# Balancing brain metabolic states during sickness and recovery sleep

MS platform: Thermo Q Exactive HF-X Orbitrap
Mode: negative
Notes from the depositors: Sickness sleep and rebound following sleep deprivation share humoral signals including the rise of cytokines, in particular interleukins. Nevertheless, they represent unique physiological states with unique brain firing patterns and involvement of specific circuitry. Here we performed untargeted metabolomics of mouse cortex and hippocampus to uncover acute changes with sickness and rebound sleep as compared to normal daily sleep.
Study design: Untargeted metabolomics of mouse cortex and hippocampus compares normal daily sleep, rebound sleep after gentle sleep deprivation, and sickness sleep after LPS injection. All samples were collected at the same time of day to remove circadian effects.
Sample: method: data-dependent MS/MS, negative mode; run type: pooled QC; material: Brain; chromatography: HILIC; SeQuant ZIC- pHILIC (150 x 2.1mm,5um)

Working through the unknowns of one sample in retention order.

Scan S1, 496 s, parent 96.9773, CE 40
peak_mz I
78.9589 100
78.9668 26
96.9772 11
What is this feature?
Reads as inorganic or metal-containing ion. A better scan would help confirm this. The spectrum may be mixed.

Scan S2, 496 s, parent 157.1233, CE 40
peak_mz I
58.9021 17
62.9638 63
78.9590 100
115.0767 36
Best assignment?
C9H17O2-; most likely C9H18O2 as [M-H]-. No structure assigned. Some main peaks are unassigned, so the spectrum may be mixed.

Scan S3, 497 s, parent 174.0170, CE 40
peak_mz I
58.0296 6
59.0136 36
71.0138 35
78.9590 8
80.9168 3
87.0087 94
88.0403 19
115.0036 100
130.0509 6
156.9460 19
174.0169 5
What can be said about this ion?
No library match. No formula scored well. By mass alone: 115.0036 C4H3O4-, 71.0138 C3H3O2-, 59.0136 C2H3O2-.

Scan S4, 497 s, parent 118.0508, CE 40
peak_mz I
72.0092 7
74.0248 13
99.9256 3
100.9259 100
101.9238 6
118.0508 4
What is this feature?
Composition C4H8NO3-; not identified further. A better scan would help confirm this. The spectrum may be mixed.

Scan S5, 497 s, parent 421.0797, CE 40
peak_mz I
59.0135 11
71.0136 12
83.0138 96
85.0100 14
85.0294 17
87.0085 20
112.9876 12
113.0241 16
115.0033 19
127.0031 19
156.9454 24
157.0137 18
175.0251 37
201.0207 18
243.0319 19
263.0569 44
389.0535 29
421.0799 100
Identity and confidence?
Reads as metal adduct ion.

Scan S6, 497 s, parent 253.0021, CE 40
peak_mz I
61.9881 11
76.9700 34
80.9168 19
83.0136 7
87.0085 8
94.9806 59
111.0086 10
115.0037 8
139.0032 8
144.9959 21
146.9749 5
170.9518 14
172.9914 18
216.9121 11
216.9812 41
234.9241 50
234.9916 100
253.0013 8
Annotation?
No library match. No formula scored well. Neutral losses: H2O to 234.9916, 2 H2O to 216.9812, C6H8O6 to 76.9700. By mass alone: 115.0037 C4H3O4-, 111.0086 C5H3O3-, 87.0085 C3H3O3-, 83.0136 C4H3O2-.

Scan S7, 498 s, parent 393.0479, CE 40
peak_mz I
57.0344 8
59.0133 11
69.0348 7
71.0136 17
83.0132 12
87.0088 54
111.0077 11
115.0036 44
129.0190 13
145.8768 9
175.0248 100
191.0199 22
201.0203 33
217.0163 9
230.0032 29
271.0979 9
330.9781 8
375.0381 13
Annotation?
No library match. No formula scored well. Neutral losses: H2O to 375.0381. By mass alone: 129.0190 C5H5O4-, 115.0036 C4H3O4-, 87.0088 C3H3O3-, 71.0136 C3H3O2-, 69.0348 C4H5O-, 59.0133 C2H3O2-, 57.0344 C3H5O-.

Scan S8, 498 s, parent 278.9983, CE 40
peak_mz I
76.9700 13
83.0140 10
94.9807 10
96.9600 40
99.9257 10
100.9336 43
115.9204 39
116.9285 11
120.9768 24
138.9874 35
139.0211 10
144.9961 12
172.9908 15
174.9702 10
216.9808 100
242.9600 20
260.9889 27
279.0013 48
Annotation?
Reads as inorganic or metal-containing ion.

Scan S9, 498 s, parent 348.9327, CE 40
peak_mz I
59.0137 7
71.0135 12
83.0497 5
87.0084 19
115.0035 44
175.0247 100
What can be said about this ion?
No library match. No formula scored well. By mass alone: 115.0035 C4H3O4-, 87.0084 C3H3O3-, 83.0497 C5H7O-, 71.0135 C3H3O2-, 59.0137 C2H3O2-.

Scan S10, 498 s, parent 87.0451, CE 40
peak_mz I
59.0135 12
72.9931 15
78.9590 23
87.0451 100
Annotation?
C4H7O2-; most likely C4H8O2 as [M-H]-. No structure assigned. The spectrum may be mixed.

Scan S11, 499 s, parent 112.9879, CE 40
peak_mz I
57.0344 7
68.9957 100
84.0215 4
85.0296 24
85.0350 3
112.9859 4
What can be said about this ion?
Ion formula probably C4HO4-. Another ion of the same compound would help confirm this. The spectrum may be mixed.

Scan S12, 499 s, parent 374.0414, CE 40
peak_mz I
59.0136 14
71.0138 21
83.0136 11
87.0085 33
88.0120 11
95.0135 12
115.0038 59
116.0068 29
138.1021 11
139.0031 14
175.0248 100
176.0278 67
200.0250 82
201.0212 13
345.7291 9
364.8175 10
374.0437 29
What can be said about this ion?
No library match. No formula scored well. By mass alone: 115.0038 C4H3O4-, 95.0135 C5H3O2-, 87.0085 C3H3O3-, 83.0136 C4H3O2-, 71.0138 C3H3O2-, 59.0136 C2H3O2-.

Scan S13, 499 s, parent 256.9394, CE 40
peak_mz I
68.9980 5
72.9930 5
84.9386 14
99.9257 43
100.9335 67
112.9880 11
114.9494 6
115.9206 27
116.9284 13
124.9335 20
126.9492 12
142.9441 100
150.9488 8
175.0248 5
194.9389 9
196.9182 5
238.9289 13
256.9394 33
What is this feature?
Reads as inorganic or metal-containing ion.

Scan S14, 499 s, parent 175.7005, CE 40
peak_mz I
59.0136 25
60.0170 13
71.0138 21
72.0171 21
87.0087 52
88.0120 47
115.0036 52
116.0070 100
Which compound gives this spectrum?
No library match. No formula scored well. The spectrum may be mixed.

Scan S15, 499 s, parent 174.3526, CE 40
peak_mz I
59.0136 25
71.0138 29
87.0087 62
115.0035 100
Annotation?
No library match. No formula scored well. The spectrum may be mixed.

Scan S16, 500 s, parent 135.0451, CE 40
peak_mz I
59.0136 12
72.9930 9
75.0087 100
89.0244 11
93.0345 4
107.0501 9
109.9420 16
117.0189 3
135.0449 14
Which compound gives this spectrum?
C8H7O2-; most likely C8H8O2 as [M-H]-. No structure assigned. Some main peaks are unassigned, so the spectrum may be mixed. The spectrum may be mixed.

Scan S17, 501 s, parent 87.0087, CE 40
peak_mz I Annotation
59.0136 5 C2H3O2-
72.9930 6 C2HO3-
78.9590 8
87.0087 100 C3H3O3- precursor
Which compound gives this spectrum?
C3H3O3-; most likely C3H4O3 as [M-H]-. No structure assigned.
Candidates for C3H4O3 [M-H]-, with the chance of each: 0.07 Glycidic acid, O=C(O)C1CO1; 0.07 Pyruvic acid, CC(=O)C(=O)O; 0.04 3-Hydroxypropenoate, O=C(O)C=CO; 0.82 none of these

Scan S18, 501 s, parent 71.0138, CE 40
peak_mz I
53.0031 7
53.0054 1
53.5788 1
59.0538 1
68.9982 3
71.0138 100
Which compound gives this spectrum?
C3H3O2-; most likely C3H4O2 as [M-H]-. No structure assigned.

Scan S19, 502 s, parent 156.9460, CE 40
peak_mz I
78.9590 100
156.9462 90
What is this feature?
Reads as inorganic or metal-containing ion. The spectrum may be mixed.

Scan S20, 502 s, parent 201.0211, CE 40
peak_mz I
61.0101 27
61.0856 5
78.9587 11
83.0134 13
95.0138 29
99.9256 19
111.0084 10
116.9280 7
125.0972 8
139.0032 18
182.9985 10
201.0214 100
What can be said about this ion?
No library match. No formula scored well. By mass alone: 111.0084 C5H3O3-, 95.0138 C5H3O2-, 83.0134 C4H3O2-.

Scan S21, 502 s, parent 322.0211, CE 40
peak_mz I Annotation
59.0137 11 C2H3O2-
71.0139 12 C3H3O2-
78.9588 8
87.0088 28 C3H3O3-
115.0037 41 C4H3O4-
124.0073 11 C2H6NO3S-
156.9460 14
174.9571 17 C4HNO5S-•
175.0248 100 C6H7O6-
Best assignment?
Ion formula probably C8H13NNaO9S-. Another ion of the same compound would help confirm this.

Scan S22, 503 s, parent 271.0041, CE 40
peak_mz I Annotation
79.9573 10
124.0073 100 C2H6NO3S-
271.0040 5 C4H12N2NaO6S2- precursor
Which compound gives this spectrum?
Ion formula probably C4H12N2NaO6S2-. Another ion of the same compound would help confirm this.

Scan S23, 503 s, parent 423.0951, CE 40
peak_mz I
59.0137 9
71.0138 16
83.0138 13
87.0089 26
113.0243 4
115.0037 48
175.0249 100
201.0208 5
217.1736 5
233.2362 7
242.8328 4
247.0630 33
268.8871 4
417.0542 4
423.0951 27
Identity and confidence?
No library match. No formula scored well. Neutral losses: C6H8O6 to 247.0630. By mass alone: 115.0037 C4H3O4-, 87.0089 C3H3O3-, 83.0138 C4H3O2-, 71.0138 C3H3O2-, 59.0137 C2H3O2-.

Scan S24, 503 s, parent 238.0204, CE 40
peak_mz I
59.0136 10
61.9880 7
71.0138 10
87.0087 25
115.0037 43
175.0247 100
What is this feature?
Ion formula probably C6H8NO9-.

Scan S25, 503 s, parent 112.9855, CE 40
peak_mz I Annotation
55.0187 5
57.0344 12
68.9957 100 CF3-
71.0139 4
83.0141 4
84.0216 5
85.0295 44
112.9864 6 C2F3O2- precursor
Which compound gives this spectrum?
[M-H]- of C2HF3O2; best candidate, uncertain: Trifluoroacetic acid, O=C(O)C(F)(F)F. The call may need more than this one scan. The spectrum may be mixed.
Candidates for C2HF3O2 [M-H]-, with the chance of each: 0.58 Trifluoroacetic acid, O=C(O)C(F)(F)F; 0.42 none of these
